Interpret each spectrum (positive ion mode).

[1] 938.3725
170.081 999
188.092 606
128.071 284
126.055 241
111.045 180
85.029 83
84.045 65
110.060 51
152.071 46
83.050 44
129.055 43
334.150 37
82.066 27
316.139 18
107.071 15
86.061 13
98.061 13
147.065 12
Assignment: Fragments with one fitting formula: 128.071 C6H10NO2+, 126.055 C6H8NO2+, 111.045 C6H7O2+, 110.060 C6H8NO+, 85.029 C4H5O2+, 84.045 C4H6NO+. It comes off at 2.4 min.

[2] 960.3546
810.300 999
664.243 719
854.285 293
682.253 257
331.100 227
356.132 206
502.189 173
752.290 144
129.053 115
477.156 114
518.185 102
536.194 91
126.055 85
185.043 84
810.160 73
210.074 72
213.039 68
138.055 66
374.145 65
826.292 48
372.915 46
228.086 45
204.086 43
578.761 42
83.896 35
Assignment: Fragments with one fitting formula: 138.055 C7H8NO2+, 126.055 C6H8NO2+. It comes off at 2.4 min.

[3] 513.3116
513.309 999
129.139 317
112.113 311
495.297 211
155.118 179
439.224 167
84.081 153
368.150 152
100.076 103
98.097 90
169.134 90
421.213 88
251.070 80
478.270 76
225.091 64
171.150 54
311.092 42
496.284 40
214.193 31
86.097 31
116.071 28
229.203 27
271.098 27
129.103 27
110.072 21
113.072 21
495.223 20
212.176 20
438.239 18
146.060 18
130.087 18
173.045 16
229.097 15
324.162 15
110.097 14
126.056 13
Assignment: Fragments with one fitting formula: 171.150 C9H19N2O+, 155.118 C8H15N2O+, 130.087 C6H12NO2+, 129.139 C7H17N2+, 129.103 C6H13N2O+, 116.071 C5H10NO2+, 113.072 C5H9N2O+, 112.113 C7H14N+, 100.076 C5H10NO+, 98.097 C6H12N+, 86.097 C5H12N+, 84.081 C5H10N+. It comes off at 2.6 min.

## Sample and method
Source: Mus musculus
Mass spectrometer: Q Exactive
Study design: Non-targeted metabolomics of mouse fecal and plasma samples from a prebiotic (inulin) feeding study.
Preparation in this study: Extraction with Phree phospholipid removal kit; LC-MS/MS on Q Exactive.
Treatment: inulin prebiotic
Material: feces
Extract: Phree phospholipid removal kit
Dataset: Plasma and Fecal Samples
